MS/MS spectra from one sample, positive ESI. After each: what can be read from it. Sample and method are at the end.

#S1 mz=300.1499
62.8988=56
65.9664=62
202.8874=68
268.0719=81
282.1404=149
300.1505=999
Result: Best ion formula, uncertain: C13H24NaO6+. The selected precursor is its M+1 isotope peak. Elutes at 1.7 min.

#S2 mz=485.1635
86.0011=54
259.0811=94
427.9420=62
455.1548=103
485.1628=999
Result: Best ion formula, uncertain: C20H30NaO12+. Elutes at 2.1 min.

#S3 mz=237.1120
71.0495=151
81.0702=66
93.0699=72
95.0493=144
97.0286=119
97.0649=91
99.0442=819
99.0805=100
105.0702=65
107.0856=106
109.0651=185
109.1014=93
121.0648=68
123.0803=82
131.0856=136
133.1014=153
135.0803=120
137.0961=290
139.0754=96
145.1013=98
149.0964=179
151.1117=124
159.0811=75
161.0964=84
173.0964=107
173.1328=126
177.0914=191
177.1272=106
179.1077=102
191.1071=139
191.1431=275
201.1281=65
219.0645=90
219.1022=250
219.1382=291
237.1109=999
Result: Ion C13H17O4+, likely [M+H]+ of C13H16O4; structure open. Elutes at 2.5 min.
Annotated peaks: m/z 237.1109 C13H17O4+ (precursor); m/z 219.1022 C13H15O3+ loss of H2O; m/z 191.1071 C12H15O2+ loss of CH2O2; m/z 179.1077 C11H15O2+ loss of C2H2O2; m/z 177.0914 C11H13O2+ loss of C2H4O2; m/z 173.0964 C12H13O+ loss of CH2O2 + H2O; m/z 161.0964 C11H13O+ loss of C2H4O3; m/z 159.0811 C11H11O+ loss of C2H6O3; m/z 151.1117 C10H15O+ loss of C3H2O3; m/z 149.0964 C10H13O+ loss of C3H4O3; m/z 145.1013 C11H13+ loss of C2H4O4; m/z 139.0754 C8H11O2+ loss of C5H6O2; m/z 137.0961 C9H13O+ loss of C4H4O3; m/z 135.0803 C9H11O+ loss of C4H6O3; m/z 133.1014 C10H13+ loss of C3H4O4; m/z 131.0856 C10H11+ loss of C3H6O4; m/z 123.0803 C8H11O+ loss of C5H6O3; m/z 121.0648 C8H9O+ loss of C5H8O3; m/z 109.1014 C8H13+ loss of C5H4O4; m/z 109.0651 C7H9O+ loss of C6H8O3; m/z 107.0856 C8H11+ loss of C5H6O4; m/z 105.0702 C8H9+ loss of C5H8O4; m/z 99.0805 C6H11O+ loss of C7H6O3; m/z 99.0442 C5H7O2+ loss of C8H10O2; m/z 97.0649 C6H9O+ loss of C7H8O3; m/z 97.0286 C5H5O2+ loss of C8H12O2; m/z 95.0493 C6H7O+ loss of C7H10O3; m/z 93.0699 C7H9+ loss of C6H8O4; m/z 81.0702 C6H9+ loss of C7H8O4; m/z 71.0495 C4H7O+ loss of C9H10O3

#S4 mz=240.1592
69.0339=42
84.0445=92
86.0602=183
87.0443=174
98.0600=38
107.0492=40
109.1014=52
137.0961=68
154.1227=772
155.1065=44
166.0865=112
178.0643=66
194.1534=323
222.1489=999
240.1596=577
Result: Ion C13H22NO3+, likely [M+H]+ of C13H21NO3; structure open. Elutes at 3.3 min.
Annotated peaks: m/z 240.1596 C13H22NO3+ (precursor); m/z 222.1489 C13H20NO2+ loss of H2O; m/z 194.1534 C12H20NO+ loss of CH2O2; m/z 166.0865 C9H12NO2+ loss of C4H10O; m/z 155.1065 C9H15O2+ loss of C4H7NO; m/z 154.1227 C9H16NO+ loss of C4H6O2; m/z 137.0961 C9H13O+ loss of C4H9NO2; m/z 109.1014 C8H13+ loss of C5H9NO3; m/z 107.0492 C7H7O+ loss of C6H15NO2; m/z 87.0443 C4H7O2+ loss of C9H15NO; m/z 86.0602 C4H8NO+ loss of C9H14O2; m/z 84.0445 C4H6NO+ loss of C9H16O2; m/z 69.0339 C4H5O+ loss of C9H17NO2

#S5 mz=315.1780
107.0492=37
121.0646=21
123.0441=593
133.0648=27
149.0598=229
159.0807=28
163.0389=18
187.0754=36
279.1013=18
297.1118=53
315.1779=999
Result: By mass alone: 107.0492 C7H7O+. Ranked ion formulas (unconfirmed): C14H28NaO6+, score 0.08. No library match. Elutes at 3.3 min.

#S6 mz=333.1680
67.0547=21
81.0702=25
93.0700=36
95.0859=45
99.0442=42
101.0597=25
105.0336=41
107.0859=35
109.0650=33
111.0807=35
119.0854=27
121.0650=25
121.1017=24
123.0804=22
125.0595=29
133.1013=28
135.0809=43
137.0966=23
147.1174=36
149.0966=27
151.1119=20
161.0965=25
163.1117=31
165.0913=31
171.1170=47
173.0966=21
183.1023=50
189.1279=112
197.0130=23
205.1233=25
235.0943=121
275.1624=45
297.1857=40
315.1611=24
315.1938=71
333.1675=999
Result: Best ion formula, uncertain: C17H26NaO5+. Elutes at 3.7 min.
Annotated peaks: m/z 333.1675 C17H26NaO5+ (precursor); m/z 275.1624 C15H24NaO3+ loss of C2H2O2; m/z 235.0943 C11H16NaO4+ loss of C6H10O; m/z 205.1233 C13H17O2+ loss of C4H9NaO3; m/z 189.1279 C13H17O+ loss of C4H9NaO4; m/z 183.1023 C10H15O3+ loss of C7H11NaO2; m/z 173.0966 C12H13O+ loss of C5H13NaO4; m/z 171.1170 C13H15+ loss of C4H11NaO5; m/z 165.0913 C10H13O2+ loss of C7H13NaO3; m/z 163.1117 C11H15O+ loss of C6H11NaO4; m/z 161.0965 C11H13O+ loss of C6H13NaO4; m/z 151.1119 C10H15O+ loss of C7H11NaO4; m/z 149.0966 C10H13O+ loss of C7H13NaO4; m/z 147.1174 C11H15+ loss of C6H11NaO5; m/z 137.0966 C9H13O+ loss of C8H13NaO4; m/z 135.0809 C9H11O+ loss of C8H15NaO4; m/z 133.1013 C10H13+; m/z 125.0595 C7H9O2+; m/z 123.0804 C8H11O+; m/z 121.1017 C9H13+; m/z 121.0650 C8H9O+; m/z 119.0854 C9H11+; m/z 111.0807 C7H11O+; m/z 109.0650 C7H9O+; m/z 107.0859 C8H11+; m/z 105.0336 C7H5O+; m/z 101.0597 C5H9O2+; m/z 99.0442 C5H7O2+; m/z 95.0859 C7H11+; m/z 93.0700 C7H9+; m/z 81.0702 C6H9+; m/z 67.0547 C5H7+

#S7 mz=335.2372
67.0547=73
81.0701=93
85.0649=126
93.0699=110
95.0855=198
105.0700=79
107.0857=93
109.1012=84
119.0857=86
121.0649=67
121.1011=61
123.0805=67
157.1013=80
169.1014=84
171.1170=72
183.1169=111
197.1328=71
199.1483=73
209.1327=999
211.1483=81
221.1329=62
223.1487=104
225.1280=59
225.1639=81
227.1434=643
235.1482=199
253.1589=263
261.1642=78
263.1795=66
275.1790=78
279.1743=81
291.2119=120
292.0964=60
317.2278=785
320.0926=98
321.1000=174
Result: Best ion formula, uncertain: C24H31O+. Elutes at 4.0 min.
Annotated peaks: m/z 291.2119 C22H27+ loss of C2H4O; m/z 279.1743 C20H23O+ loss of C4H8; m/z 275.1790 C21H23+ loss of C3H8O; m/z 263.1795 C20H23+ loss of C4H8O; m/z 261.1642 C20H21+ loss of C4H10O; m/z 253.1589 C18H21O+ loss of C6H10; m/z 235.1482 C18H19+ loss of C6H12O; m/z 227.1434 C16H19O+ loss of C8H12; m/z 225.1639 C17H21+ loss of C7H10O; m/z 225.1280 C16H17O+ loss of C8H14; m/z 223.1487 C17H19+ loss of C7H12O; m/z 221.1329 C17H17+ loss of C7H14O; m/z 211.1483 C16H19+ loss of C8H12O; m/z 209.1327 C16H17+ loss of C8H14O; m/z 199.1483 C15H19+ loss of C9H12O; m/z 197.1328 C15H17+ loss of C9H14O; m/z 183.1169 C14H15+ loss of C10H16O; m/z 171.1170 C13H15+ loss of C11H16O; m/z 169.1014 C13H13+ loss of C11H18O; m/z 157.1013 C12H13+ loss of C12H18O; m/z 123.0805 C8H11O+; m/z 121.1011 C9H13+; m/z 121.0649 C8H9O+; m/z 119.0857 C9H11+; m/z 109.1012 C8H13+; m/z 107.0857 C8H11+; m/z 105.0700 C8H9+; m/z 95.0855 C7H11+; m/z 93.0699 C7H9+; m/z 85.0649 C5H9O+; m/z 81.0701 C6H9+; m/z 67.0547 C5H7+

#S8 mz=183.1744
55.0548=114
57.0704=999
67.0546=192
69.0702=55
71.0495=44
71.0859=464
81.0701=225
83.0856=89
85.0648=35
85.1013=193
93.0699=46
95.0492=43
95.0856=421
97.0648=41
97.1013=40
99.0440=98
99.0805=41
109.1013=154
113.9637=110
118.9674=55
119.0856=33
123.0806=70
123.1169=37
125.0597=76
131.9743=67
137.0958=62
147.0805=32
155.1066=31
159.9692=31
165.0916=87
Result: Likely Dodecanoic acid, CCCCCCCCCCCC(=O)O or a close isomer (C12H24O2, [M+H-H2O]+). Elutes at 5.1 min.
Possible structures for C12H24O2 [M+H-H2O]+ (probability): Dodecanoic acid, CCCCCCCCCCCC(=O)O: 0.71; other: 0.29
Annotated peaks: m/z 109.1013 C8H13+ loss of C4H10O; m/z 99.0805 C6H11O+ loss of C6H12; m/z 97.0648 C6H9O+ loss of C6H14; m/z 95.0856 C7H11+ loss of C5H12O; m/z 93.0699 C7H9+ loss of C5H14O; m/z 85.1013 C6H13+ loss of C6H10O; m/z 83.0856 C6H11+ loss of C6H12O; m/z 81.0701 C6H9+ loss of C6H14O; m/z 71.0859 C5H11+ loss of C7H12O; m/z 71.0495 C4H7O+ loss of C8H16; m/z 69.0702 C5H9+ loss of C7H14O; m/z 67.0546 C5H7+ loss of C7H16O; m/z 57.0704 C4H9+ loss of C8H14O; m/z 55.0548 C4H7+ loss of C8H16O

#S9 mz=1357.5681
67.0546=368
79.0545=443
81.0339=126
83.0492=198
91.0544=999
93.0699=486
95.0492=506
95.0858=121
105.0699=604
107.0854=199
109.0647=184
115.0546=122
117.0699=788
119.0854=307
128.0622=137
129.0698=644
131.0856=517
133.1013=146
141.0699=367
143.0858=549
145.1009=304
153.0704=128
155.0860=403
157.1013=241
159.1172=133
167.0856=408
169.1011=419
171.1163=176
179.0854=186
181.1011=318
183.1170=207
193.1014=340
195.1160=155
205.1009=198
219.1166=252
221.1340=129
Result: By mass alone: 169.1011 C13H13+, 159.1172 C12H15+, 157.1013 C12H13+, 155.0860 C12H11+, 153.0704 C12H9+, 145.1009 C11H13+, 143.0858 C11H11+, 141.0699 C11H9+, 133.1013 C10H13+, 131.0856 C10H11+, 129.0698 C10H9+, 119.0854 C9H11+, 117.0699 C9H9+, 115.0546 C9H7+, 109.0647 C7H9O+, 107.0854 C8H11+, 105.0699 C8H9+, 95.0858 C7H11+, 95.0492 C6H7O+, 93.0699 C7H9+, 91.0544 C7H7+, 83.0492 C5H7O+, 81.0339 C5H5O+, 79.0545 C6H7+, 67.0546 C5H7+. Formula: undetermined. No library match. Elutes at 5.2 min.

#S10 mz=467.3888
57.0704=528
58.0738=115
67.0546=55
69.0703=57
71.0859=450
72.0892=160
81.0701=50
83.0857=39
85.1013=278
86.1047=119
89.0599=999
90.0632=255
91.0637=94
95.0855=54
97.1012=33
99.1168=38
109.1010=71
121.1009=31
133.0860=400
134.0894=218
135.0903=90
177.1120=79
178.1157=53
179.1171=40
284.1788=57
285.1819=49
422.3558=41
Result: Best ion formula, uncertain: C32H51O2+. Elutes at 5.9 min.
Annotated peaks: m/z 109.1010 C8H13+; m/z 95.0855 C7H11+; m/z 85.1013 C6H13+; m/z 81.0701 C6H9+; m/z 71.0859 C5H11+; m/z 69.0703 C5H9+; m/z 67.0546 C5H7+; m/z 57.0704 C4H9+

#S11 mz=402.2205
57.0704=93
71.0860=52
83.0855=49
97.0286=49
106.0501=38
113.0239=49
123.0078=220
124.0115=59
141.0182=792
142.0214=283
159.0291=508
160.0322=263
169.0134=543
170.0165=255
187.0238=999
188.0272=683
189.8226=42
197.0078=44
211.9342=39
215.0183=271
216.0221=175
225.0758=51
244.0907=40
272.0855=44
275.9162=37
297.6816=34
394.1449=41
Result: By mass alone: 159.0291 C6H7O5+, 141.0182 C6H5O4+, 71.0860 C5H11+. Formula: undetermined. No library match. Elutes at 6.1 min.

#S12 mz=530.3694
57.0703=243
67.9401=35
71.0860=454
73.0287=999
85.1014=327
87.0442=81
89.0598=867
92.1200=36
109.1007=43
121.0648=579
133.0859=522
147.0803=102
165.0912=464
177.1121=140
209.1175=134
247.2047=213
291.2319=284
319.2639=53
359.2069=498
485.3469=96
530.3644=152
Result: Tentatively CCCCCCCCc1ccc(OCCOCCOCCOCCOCCOCCOCC=O)cc1 or a related isomer (C28H48O8, [M+NH4]+). Elutes at 6.1 min.
Annotated peaks: m/z 530.3644 C28H52NO8+ (precursor); m/z 485.3469 C27H49O7+ loss of CH3NO; m/z 359.2069 C18H31O7+ loss of C10H21NO; m/z 319.2639 C21H35O2+; m/z 291.2319 C19H31O2+; m/z 209.1175 C12H17O3+; m/z 165.0912 C10H13O2+; m/z 147.0803 C10H11O+; m/z 121.0648 C8H9O+; m/z 109.1007 C8H13+; m/z 87.0442 C4H7O2+; m/z 85.1014 C6H13+; m/z 73.0287 C3H5O2+; m/z 71.0860 C5H11+; m/z 57.0703 C4H9+

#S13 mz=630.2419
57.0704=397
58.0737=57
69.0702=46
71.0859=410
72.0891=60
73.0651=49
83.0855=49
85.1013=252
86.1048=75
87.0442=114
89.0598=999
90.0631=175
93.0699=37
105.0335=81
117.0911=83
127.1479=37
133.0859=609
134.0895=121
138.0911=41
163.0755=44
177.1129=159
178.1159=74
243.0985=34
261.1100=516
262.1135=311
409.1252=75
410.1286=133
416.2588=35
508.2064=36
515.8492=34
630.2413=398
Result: By mass alone: 133.0859 C6H13O3+, 117.0911 C6H13O2+, 89.0598 C4H9O2+, 87.0442 C4H7O2+, 85.1013 C6H13+, 71.0859 C5H11+, 57.0704 C4H9+. Ranked ion formulas (unconfirmed): C32H37N3NaO9+, score 0.11. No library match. Elutes at 6.1 min.

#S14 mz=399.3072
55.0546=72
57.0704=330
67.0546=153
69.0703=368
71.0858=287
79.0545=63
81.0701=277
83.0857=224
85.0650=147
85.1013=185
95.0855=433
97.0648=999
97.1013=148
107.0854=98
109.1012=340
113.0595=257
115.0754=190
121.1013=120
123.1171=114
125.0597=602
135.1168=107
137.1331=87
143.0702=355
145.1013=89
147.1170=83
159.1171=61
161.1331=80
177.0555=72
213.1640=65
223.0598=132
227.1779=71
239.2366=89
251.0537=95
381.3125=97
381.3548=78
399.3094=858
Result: By mass alone: 159.1171 C12H15+, 147.1170 C11H15+, 145.1013 C11H13+, 143.0702 C7H11O3+, 137.1331 C10H17+, 135.1168 C10H15+, 125.0597 C7H9O2+, 123.1171 C9H15+, 121.1013 C9H13+, 115.0754 C6H11O2+, 113.0595 C6H9O2+, 109.1012 C8H13+, 107.0854 C8H11+, 97.1013 C7H13+, 97.0648 C6H9O+, 95.0855 C7H11+, 85.1013 C6H13+, 85.0650 C5H9O+, 83.0857 C6H11+, 81.0701 C6H9+, 79.0545 C6H7+, 71.0858 C5H11+, 69.0703 C5H9+, 67.0546 C5H7+, 57.0704 C4H9+, 55.0546 C4H7+. Formula: undetermined. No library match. Elutes at 6.6 min.

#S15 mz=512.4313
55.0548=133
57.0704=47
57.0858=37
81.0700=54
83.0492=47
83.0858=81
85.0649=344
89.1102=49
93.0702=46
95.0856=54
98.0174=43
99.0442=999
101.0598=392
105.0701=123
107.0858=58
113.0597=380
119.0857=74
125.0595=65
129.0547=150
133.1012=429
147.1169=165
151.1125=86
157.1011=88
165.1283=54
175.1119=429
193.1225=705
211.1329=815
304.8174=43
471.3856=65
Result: Ion C30H58NO5+, likely [M+NH4]+ of C30H54O5; structure open. Elutes at 7.5 min.
Annotated peaks: m/z 211.1329 C12H19O3+; m/z 193.1225 C12H17O2+; m/z 175.1119 C12H15O+; m/z 165.1283 C11H17O+; m/z 157.1011 C12H13+; m/z 151.1125 C10H15O+; m/z 147.1169 C11H15+; m/z 133.1012 C10H13+; m/z 129.0547 C6H9O3+; m/z 125.0595 C7H9O2+; m/z 119.0857 C9H11+; m/z 113.0597 C6H9O2+; m/z 107.0858 C8H11+; m/z 105.0701 C8H9+; m/z 101.0598 C5H9O2+; m/z 99.0442 C5H7O2+; m/z 95.0856 C7H11+; m/z 93.0702 C7H9+; m/z 85.0649 C5H9O+; m/z 83.0858 C6H11+; m/z 83.0492 C5H7O+; m/z 81.0700 C6H9+; m/z 57.0704 C4H9+; m/z 55.0548 C4H7+

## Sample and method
Organism: Homo sapiens
MS platform: Q Exactive
Preparation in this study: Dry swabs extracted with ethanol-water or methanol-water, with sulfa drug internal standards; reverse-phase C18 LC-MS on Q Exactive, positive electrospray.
Sample metadata: treatment: bacteriophage therapy with antibiotics; extract: ethanol-water (9:1); time: day 32; method: C18 reverse phase, positive ESI, Q Exactive; clinical group: Staphylococcus aureus device infection; material: feces swab
Data set: Bacteriophage
Accession: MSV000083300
